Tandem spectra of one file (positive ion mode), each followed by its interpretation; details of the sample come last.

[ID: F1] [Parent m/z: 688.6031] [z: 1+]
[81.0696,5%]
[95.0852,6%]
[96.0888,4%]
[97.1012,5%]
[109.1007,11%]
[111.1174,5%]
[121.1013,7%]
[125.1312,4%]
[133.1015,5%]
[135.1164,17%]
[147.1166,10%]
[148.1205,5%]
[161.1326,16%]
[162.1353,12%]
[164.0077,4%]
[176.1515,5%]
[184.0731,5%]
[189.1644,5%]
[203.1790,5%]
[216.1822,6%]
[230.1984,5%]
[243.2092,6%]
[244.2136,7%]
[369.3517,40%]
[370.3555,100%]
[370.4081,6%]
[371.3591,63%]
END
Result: Composition C47H78NO2+; not identified further. Much of the strong signal is not assigned to this ion. It comes off at 2393 s.

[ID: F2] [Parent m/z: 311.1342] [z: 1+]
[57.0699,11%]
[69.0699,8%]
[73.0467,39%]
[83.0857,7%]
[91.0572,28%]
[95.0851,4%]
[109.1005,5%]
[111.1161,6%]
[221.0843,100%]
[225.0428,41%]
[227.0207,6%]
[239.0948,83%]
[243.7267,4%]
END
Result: Likely siloxane background ion. Confidence 0.95. It comes off at 2395 s.

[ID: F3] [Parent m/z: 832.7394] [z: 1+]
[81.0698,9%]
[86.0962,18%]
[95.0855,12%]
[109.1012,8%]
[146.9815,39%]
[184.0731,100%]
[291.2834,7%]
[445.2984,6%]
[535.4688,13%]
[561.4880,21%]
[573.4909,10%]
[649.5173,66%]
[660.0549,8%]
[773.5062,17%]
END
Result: Low-mass fragments fit 109.1012 C8H13+, 95.0855 C7H11+, 86.0962 C5H12N+, 81.0698 C6H9+. It comes off at 2400 s.

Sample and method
Organism: Homo sapiens
Mass spectrometer: Orbitrap Eclipse
Study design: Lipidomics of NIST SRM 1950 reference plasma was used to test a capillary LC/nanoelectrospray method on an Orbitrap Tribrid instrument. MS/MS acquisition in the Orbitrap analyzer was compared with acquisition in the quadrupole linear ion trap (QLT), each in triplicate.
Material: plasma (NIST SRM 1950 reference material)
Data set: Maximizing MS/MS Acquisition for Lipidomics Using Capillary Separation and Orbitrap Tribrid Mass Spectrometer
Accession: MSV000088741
